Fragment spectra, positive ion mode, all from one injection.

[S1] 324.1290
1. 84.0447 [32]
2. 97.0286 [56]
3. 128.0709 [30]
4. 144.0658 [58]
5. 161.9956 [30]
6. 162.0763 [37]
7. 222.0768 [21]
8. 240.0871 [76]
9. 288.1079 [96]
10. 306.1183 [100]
Likely formula C12H21NO9 ([M+H]+, ion C12H22NO9+). Estimated probability 0.77. It comes off at 1.2 min.
Fragment ions: 84.0447 = C4H6NO+; 97.0286 = C5H5O2+; 128.0709 = C6H10NO2+ (loss of C6H12O7); 144.0658 = C6H10NO3+ (loss of C6H12O6); 162.0763 = C6H12NO4+ (loss of C6H10O5); 222.0768 = C11H12NO4+ (loss of CH10O5); 240.0871 = C11H14NO5+ (loss of CH8O4); 288.1079 = C12H18NO7+ (loss of 2 H2O); 306.1183 = C12H20NO8+ (loss of H2O)

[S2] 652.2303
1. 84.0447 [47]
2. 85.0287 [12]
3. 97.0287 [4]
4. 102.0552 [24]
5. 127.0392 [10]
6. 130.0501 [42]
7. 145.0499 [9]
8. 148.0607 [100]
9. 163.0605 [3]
By mass alone: 130.0501 C5H8NO3+, 127.0392 C6H7O3+, 102.0552 C4H8NO2+, 85.0287 C4H5O2+, 84.0447 C4H6NO+. It comes off at 1.2 min.

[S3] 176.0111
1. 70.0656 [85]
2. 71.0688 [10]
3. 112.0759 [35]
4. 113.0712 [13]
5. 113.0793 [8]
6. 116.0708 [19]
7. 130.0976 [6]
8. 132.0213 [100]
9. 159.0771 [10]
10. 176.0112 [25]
Mass differences fit CO2 to 132.0213. It comes off at 1.2 min.

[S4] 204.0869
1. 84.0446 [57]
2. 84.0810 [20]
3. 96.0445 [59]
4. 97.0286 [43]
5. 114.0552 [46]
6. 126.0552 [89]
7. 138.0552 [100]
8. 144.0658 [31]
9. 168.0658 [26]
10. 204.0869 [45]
Likely N-acetylglucosamine, CC(=O)NC1C(O)OC(CO)C(O)C1O or a close isomer (C8H15NO6, [M+H-H2O]+). Estimated probability 0.73. It comes off at 1.2 min.
Fragment ions: 84.0446 = C4H6NO+ (loss of C4H8O4); 84.0810 = C5H10N+ (loss of C3H4O5); 96.0445 = C5H6NO+ (loss of C3H8O4); 97.0286 = C5H5O2+ (loss of C3H9NO3); 114.0552 = C5H8NO2+ (loss of C3H6O3); 126.0552 = C6H8NO2+ (loss of C2H6O3); 138.0552 = C7H8NO2+ (loss of CH6O3); 144.0658 = C6H10NO3+ (loss of C2H4O2); 168.0658 = C8H10NO3+ (loss of 2 H2O); 204.0869 = precursor
Ranked candidates: N-acetylglucosamine, CC(=O)NC1C(O)OC(CO)C(O)C1O as [M+H-H2O]+, p=37%; N-Acetyl-D-Mannosamine, CC(=O)NC(C=O)C(O)C(O)C(O)CO as [M+H-H2O]+, p=8%; CC1=NC2C(O1)OC(CO)C(O)C2O as [M+H]+, p=5%; CC(=O)NC1C(O)C(O)OC(CO)C1O as [M+H-H2O]+, p=3%; something else, p=47%

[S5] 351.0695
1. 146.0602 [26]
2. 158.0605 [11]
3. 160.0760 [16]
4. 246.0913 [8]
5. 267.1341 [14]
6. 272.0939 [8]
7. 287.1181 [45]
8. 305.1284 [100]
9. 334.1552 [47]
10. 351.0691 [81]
No annotation. It comes off at 1.2 min.

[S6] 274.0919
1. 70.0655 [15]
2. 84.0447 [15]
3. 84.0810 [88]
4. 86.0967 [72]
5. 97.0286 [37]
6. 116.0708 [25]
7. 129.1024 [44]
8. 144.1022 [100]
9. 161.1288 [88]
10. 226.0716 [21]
Best ion formula, uncertain: C11H16NO7+. A better scan would help confirm this. Estimated probability 0.89. It comes off at 1.2 min.
Fragment ions: 70.0655 = C4H8N+; 84.0447 = C4H6NO+ (loss of C7H10O6); 84.0810 = C5H10N+ (loss of C6H6O7); 86.0967 = C5H12N+ (loss of C6H4O7); 97.0286 = C5H5O2+ (loss of C6H11NO5); 116.0708 = C5H10NO2+ (loss of C6H6O5); 144.1022 = C7H14NO2+ (loss of C4H2O5); 226.0716 = C10H12NO5+ (loss of CH4O2)
Ranked candidates: O=C(CN1C(=O)CCC1C(=O)O)C(O)C(O)C(O)CO as [M+H-H2O]+, p=7%; C#CC(O)C(NCC(=O)C(O)C(O)C(O)CO)C(=O)O as [M+H-H2O]+ (in silico), p=6%; O=C(O)C1CCC(=O)N1CC1(O)OCC(O)C(O)C1O as [M+H-H2O]+, p=4%; O=C(O)CCC(NCC(=O)C(O)C(O)C(O)CO)C(=O)O as [M+H-2H2O]+, p=3%; something else, p=80%

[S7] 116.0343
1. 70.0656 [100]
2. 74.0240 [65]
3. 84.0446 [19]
Likely formula C4H5NO3 ([M+H]+, ion C4H6NO3+). It comes off at 1.2 min.

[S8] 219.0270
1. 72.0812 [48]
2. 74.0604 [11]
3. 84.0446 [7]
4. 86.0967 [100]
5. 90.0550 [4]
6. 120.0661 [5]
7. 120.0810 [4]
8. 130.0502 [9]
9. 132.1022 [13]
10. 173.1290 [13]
By mass alone: 130.0502 C5H8NO3+, 84.0446 C4H6NO+, 74.0604 C3H8NO+. It comes off at 1.2 min.

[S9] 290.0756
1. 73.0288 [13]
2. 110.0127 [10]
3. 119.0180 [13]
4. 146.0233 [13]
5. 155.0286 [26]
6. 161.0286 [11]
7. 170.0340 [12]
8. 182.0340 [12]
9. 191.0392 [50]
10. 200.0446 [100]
Mass differences fit C6H12O6 to 110.0127. By mass alone: 73.0288 C3H5O2+. It comes off at 1.3 min.

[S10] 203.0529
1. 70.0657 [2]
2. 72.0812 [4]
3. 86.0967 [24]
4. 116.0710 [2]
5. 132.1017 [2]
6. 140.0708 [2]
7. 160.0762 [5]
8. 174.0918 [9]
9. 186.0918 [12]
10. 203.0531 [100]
No annotation. It comes off at 1.3 min.

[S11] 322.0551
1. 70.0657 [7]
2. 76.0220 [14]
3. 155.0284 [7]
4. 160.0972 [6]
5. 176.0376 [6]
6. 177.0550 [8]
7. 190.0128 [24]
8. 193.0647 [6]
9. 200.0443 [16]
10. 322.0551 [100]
Mass differences fit C5H8O4 to 190.0128. By mass alone: 70.0657 C4H8N+. It comes off at 1.3 min.

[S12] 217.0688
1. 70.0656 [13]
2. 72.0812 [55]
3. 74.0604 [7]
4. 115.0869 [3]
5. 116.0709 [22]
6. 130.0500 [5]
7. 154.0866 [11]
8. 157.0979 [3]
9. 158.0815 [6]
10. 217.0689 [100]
By mass alone: 74.0604 C3H8NO+, 70.0656 C4H8N+. It comes off at 1.3 min.

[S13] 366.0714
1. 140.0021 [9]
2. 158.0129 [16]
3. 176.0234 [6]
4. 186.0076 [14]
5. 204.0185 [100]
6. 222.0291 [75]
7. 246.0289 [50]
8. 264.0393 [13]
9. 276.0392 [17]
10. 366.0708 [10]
Likely metal adduct ion. Estimated probability 0.74. It comes off at 1.3 min.

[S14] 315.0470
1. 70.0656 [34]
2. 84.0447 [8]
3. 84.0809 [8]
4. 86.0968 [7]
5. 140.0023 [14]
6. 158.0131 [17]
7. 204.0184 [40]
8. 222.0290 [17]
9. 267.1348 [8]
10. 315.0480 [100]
By mass alone: 86.0968 C5H12N+, 84.0809 C5H10N+, 84.0447 C4H6NO+, 70.0656 C4H8N+. It comes off at 1.3 min.

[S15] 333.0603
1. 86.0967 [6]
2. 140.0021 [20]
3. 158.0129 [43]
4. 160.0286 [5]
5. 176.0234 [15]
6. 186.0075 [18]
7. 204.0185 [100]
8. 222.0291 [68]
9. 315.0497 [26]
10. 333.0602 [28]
Likely metal adduct ion. Estimated probability 0.72. It comes off at 1.3 min.

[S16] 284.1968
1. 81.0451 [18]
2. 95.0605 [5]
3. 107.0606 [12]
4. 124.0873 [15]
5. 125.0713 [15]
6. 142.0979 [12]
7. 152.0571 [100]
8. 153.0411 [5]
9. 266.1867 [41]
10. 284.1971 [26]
Likely formula C14H25N3O3 ([M+H]+, ion C14H26N3O3+). A better scan would help confirm this. Estimated probability 0.88. It comes off at 1.3 min.
Fragment ions: 81.0451 = C4H5N2+; 95.0605 = C5H7N2+ (loss of C9H19NO3); 107.0606 = C6H7N2+ (loss of C8H19NO3); 124.0873 = C6H10N3+ (loss of C8H16O3); 125.0713 = C6H9N2O+ (loss of C8H17NO2); 142.0979 = C6H12N3O+ (loss of C8H14O2); 266.1867 = C14H24N3O2+ (loss of H2O); 284.1971 = precursor

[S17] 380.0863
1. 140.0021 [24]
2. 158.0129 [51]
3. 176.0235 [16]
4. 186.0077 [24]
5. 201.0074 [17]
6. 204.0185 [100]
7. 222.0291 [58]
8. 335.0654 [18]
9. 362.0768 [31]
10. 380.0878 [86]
Likely metal adduct ion. A better scan would help confirm this. Estimated probability 0.64. It comes off at 1.4 min.

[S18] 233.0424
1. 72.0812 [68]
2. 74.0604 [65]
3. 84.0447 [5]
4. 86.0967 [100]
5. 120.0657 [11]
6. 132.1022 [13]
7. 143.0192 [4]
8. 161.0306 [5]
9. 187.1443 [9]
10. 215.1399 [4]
By mass alone: 74.0604 C3H8NO+, 72.0812 C4H10N+. It comes off at 1.4 min.

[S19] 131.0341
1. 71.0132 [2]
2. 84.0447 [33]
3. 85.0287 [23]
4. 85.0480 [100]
Likely formula C5H6O4 ([M+H]+, ion C5H7O4+). Much of the strong signal is not assigned to this ion. It comes off at 1.4 min.

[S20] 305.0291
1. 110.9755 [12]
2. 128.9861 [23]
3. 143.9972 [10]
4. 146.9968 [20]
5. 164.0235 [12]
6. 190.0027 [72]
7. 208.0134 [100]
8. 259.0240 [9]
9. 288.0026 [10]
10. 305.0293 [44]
Likely metal adduct ion. Estimated probability 0.67. It comes off at 1.5 min.

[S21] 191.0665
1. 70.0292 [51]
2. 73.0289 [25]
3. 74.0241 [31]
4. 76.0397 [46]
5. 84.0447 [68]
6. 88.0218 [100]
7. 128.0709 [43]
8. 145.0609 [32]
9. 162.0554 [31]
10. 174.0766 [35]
Likely formula C6H10N2O5 ([M+H]+, ion C6H11N2O5+). Much of the strong signal is not assigned to this ion. It comes off at 1.5 min.

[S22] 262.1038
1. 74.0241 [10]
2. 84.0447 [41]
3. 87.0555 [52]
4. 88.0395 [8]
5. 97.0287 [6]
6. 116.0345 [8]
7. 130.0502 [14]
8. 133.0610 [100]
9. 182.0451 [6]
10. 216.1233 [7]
[M+H]+ of C9H15N3O6; best candidate, uncertain: gamma-Glutamylasparagine, NC(=O)CC(NC(=O)CCC(N)C(=O)O)C(=O)O. Likely class: Carboxylic acids and derivatives. Estimated probability 0.61. It comes off at 1.5 min.
Fragment ions: 74.0241 = C2H4NO2+ (loss of C7H12N2O4); 84.0447 = C4H6NO+ (loss of C5H10N2O5); 87.0555 = C3H7N2O+ (loss of C6H9NO5); 88.0395 = C3H6NO2+ (loss of C6H10N2O4); 97.0287 = C5H5O2+ (loss of C4H11N3O4); 116.0345 = C4H6NO3+ (loss of C5H10N2O3); 130.0502 = C5H8NO3+ (loss of C4H8N2O3); 133.0610 = C4H9N2O3+ (loss of C5H7NO3); 182.0451 = C8H8NO4+ (loss of CH8N2O2)
Ranked candidates for C9H15N3O6 [M+H]+: gamma-Glutamylasparagine, NC(=O)CC(NC(=O)CCC(N)C(=O)O)C(=O)O, p=61%; glu-asn, NC(=O)CC(NC(=O)C(N)CCC(=O)O)C(=O)O, p=4%; something else, p=35%

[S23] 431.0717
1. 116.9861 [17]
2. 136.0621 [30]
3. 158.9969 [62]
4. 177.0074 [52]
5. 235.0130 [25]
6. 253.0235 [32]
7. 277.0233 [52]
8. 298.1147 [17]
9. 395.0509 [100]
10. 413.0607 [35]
Mass differences fit H2O to 413.0607, 2 H2O to 395.0509. By mass alone: 136.0621 C5H6N5+. It comes off at 1.5 min.

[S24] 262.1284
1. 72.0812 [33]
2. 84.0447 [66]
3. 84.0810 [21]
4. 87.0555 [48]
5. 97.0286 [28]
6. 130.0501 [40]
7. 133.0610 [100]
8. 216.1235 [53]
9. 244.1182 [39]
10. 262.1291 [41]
Likely formula C11H19NO6 ([M+H]+, ion C11H20NO6+). A better scan would help confirm this. Estimated probability 0.77. It comes off at 1.6 min.
Fragment ions: 72.0812 = C4H10N+ (loss of C7H10O6); 84.0447 = C4H6NO+ (loss of C7H14O5); 84.0810 = C5H10N+ (loss of C6H10O6); 97.0286 = C5H5O2+ (loss of C6H15NO4); 130.0501 = C5H8NO3+ (loss of C6H12O3); 216.1235 = C10H18NO4+ (loss of CH2O2); 244.1182 = C11H18NO5+ (loss of H2O); 262.1291 = precursor

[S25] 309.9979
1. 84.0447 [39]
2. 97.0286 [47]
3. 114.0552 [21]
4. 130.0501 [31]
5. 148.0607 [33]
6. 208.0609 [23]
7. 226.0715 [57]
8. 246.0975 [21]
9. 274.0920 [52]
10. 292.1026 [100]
By mass alone: 130.0501 C5H8NO3+, 114.0552 C5H8NO2+, 97.0286 C5H5O2+, 84.0447 C4H6NO+. It comes off at 1.6 min.

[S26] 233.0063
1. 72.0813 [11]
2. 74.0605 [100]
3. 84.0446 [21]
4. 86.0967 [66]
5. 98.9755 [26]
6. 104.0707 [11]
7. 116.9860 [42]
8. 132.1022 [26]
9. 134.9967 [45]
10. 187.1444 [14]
By mass alone: 84.0446 C4H6NO+. It comes off at 1.6 min.

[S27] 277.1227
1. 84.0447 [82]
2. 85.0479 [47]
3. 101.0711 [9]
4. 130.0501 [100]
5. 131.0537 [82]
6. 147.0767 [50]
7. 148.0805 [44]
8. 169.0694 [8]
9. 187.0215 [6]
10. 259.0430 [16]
Likely gamma-Glutamylglutamine, NC(=O)CCC(NC(=O)CCC(N)C(=O)O)C(=O)O or a close isomer (C10H17N3O6, [M+H]+). Likely class: Carboxylic acids and derivatives. The selected precursor is its M+1 isotope peak. Estimated probability 0.75. It comes off at 1.6 min.

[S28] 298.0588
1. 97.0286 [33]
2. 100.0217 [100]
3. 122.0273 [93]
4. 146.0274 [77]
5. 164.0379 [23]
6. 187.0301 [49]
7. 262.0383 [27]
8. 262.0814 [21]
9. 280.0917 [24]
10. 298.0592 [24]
Best ion formula, uncertain: C9H16NO8S+. Estimated probability 0.52. It comes off at 1.6 min.
Fragment ions: 97.0286 = C5H5O2+; 100.0217 = C4H6NS+ (loss of C5H10O8); 122.0273 = C3H8NO2S+ (loss of C6H8O6); 146.0274 = C5H8NO2S+ (loss of C4H8O6); 164.0379 = C5H10NO3S+ (loss of C4H6O5); 187.0301 = C7H9NO3S+•; 262.0383 = C9H12NO6S+ (loss of 2 H2O); 298.0592 = precursor
Ranked candidates for C9H15NO8S [M+H]+: O=C(O)C(CS)NC1OC(C(=O)O)C(O)C(O)C1O (in silico), p=8%; O=C(O)C(CS)NC(=O)C1OC(O)C(O)C(O)C1O (in silico), p=3%; something else, p=89%

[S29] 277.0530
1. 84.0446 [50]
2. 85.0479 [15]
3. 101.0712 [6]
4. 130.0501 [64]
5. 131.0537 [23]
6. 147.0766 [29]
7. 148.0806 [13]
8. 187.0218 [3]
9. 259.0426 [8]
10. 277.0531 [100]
Composition C8H14NaO9+; not identified further. A better scan would help confirm this. It comes off at 1.6 min.

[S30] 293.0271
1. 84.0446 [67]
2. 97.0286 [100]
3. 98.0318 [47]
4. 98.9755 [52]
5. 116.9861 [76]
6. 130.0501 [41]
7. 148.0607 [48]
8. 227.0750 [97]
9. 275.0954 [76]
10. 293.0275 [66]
Best ion formula, uncertain: C8H14KO9+. This ion alone may not settle the call. Much of the strong signal is not assigned to this ion. It comes off at 1.6 min.

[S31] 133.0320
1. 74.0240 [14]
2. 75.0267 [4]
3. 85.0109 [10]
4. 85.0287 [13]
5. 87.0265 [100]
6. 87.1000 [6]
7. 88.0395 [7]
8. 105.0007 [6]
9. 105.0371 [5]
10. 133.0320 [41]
Likely formula C5H8O2S ([M+H]+, ion C5H9O2S+). Estimated probability 0.89. It comes off at 1.6 min.
Fragment ions: 85.0109 = C4H5S+ (loss of CH4O2); 85.0287 = C4H5O2+ (loss of CH4S); 87.0265 = C4H7S+ (loss of CH2O2); 105.0007 = C3H5O2S+ (loss of C2H4); 105.0371 = C4H9OS+ (loss of CO); 133.0320 = precursor
Ranked candidates for C5H8O2S [M+H]+: 3-methylsulfanyloxolan-2-one, CSC1CCOC1=O, p=31%; something else, p=69%

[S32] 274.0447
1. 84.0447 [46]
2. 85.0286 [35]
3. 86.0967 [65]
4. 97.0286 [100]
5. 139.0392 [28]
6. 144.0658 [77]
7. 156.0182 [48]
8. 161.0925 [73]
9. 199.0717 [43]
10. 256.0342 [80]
Reads as calcium adduct ion (CaC6H15N2O6Na+). Estimated probability 0.52. It comes off at 1.6 min.

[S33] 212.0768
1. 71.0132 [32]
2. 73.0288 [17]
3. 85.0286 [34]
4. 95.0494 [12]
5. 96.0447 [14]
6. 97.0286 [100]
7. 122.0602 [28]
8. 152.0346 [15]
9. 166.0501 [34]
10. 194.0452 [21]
Best ion formula, uncertain: C6H14NO7+. A better scan would help confirm this. Estimated probability 0.74. It comes off at 1.7 min.
Fragment ions: 71.0132 = C3H3O2+ (loss of C3H11NO5); 73.0288 = C3H5O2+ (loss of C3H9NO5); 85.0286 = C4H5O2+ (loss of C2H9NO5); 97.0286 = C5H5O2+ (loss of CH9NO5)
Ranked candidates for C6H10O7 [M+NH4]+: 2,3,4,5-tetrahydroxy-6-oxohexanoic acid, O=CC(O)C(O)C(O)C(O)C(=O)O, p=7%; Glucuronic acid, O=C(O)C1OC(O)C(O)C(O)C1O, p=4%; 6-(dioxiran-3-yl)oxane-2,3,4,5-tetrol, OC1OC(C2OO2)C(O)C(O)C1O, p=3%; something else, p=86%

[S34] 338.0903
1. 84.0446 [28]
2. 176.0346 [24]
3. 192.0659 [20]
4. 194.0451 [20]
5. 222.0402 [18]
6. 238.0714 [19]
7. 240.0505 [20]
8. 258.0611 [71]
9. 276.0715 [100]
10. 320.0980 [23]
Tentative formulas, best first: C12H20NO8S+ 0.80. Assuming C12H20NO8S+: peaks explained: 276.0715 C10H14NO8+, 258.0611 C10H12NO7+, 240.0505 C10H10NO6+, 238.0714 C11H12NO5+, 222.0402 C10H8NO5+, 194.0451 C9H8NO4+, 192.0659 C10H10NO3+, 176.0346 C9H6NO3+, 84.0446 C4H6NO+. It comes off at 1.7 min.

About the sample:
Study organism: Solanum lycopersicum
Instrument: Q Exactive
Study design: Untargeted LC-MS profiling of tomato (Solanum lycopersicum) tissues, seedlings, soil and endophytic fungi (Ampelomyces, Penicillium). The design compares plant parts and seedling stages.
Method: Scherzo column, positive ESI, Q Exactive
Extract: methanol-water (1:1)
Data set: Tomato Endophyte Positive Mode
Tags: Tomato, Endophyte
Accession: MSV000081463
